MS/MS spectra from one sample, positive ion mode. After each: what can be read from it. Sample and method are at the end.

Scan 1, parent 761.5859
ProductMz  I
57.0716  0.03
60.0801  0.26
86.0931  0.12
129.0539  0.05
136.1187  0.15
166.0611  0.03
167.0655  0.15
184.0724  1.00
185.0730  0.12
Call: A weak lead: PC 34:1, C42H82NO8P, [M+H]+. What was isolated is the M+1 isotope of that ion. (p = 0.60). RT 28.2 min.

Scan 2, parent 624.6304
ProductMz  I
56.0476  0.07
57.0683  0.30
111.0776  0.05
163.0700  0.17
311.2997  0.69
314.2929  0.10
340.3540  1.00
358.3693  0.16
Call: Ion formula probably C40H82NO3+. The call may need more than this one scan. RT 28.9 min.

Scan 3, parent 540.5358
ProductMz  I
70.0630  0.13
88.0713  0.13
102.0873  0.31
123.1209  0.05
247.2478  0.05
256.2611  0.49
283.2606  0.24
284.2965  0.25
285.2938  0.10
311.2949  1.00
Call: Composition C34H70NO3+; not identified further. This scan alone may not settle the call. (p = 0.92). RT 29.3 min.
Fragment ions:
- 311.2949 C20H39O2+
- 283.2606 C18H35O2+
- 256.2611 C16H34NO+

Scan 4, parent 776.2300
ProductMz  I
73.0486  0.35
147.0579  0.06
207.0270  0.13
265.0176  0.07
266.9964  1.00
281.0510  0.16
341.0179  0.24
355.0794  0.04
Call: Reads as siloxane background ion. (p = 0.95). RT 31.1 min.

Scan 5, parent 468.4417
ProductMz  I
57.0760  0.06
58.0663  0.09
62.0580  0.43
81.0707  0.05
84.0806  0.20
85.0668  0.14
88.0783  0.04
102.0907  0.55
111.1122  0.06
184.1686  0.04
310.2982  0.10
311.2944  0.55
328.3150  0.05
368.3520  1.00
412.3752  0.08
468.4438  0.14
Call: Likely CCCCCCCCCCCCCCCCCC(=O)OCCN1C(C)(C)CC(O)CC1(C)C or a close isomer (C29H57NO3, [M+H]+). (p = 0.70). RT 31.3 min.
Structure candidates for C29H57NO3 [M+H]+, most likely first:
- CCCCCCCCCCCCCCCCCC(=O)OCCN1C(C)(C)CC(O)CC1(C)C: 0.70
- none of these: 0.30
Fragment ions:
- 468.4438 C29H58NO3+ (precursor)
- 412.3752 C25H50NO3+ loss of C4H8
- 368.3520 C23H46NO2+
- 311.2944 C20H39O2+
- 184.1686 C11H22NO+
- 102.0907 C5H12NO+
- 84.0806 C5H10N+
- 81.0707 C6H9+

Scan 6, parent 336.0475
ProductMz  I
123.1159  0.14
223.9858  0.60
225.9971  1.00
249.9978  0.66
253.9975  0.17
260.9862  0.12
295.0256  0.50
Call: Tentative formulas, best first: C11H15NO9P+ 0.38. Fragments with one fitting formula: 123.1159 C9H15+. RT 34.0 min.

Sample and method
Organism: Vibrio cholerae
Instrument: 6530A Q-TOF LC/MS
Study design: Untargeted metabolomics of Vibrio cholerae grown as planktonic cells or biofilm and exposed to a sublethal dose of silver nanoparticles or left unexposed. The design has four groups (growth mode by AgNP exposure) to test whether the metabolic response depends on growth mode.
Medium: Lysogeny Broth
Strain: O1 El Tor A1552 smooth variant
Dataset: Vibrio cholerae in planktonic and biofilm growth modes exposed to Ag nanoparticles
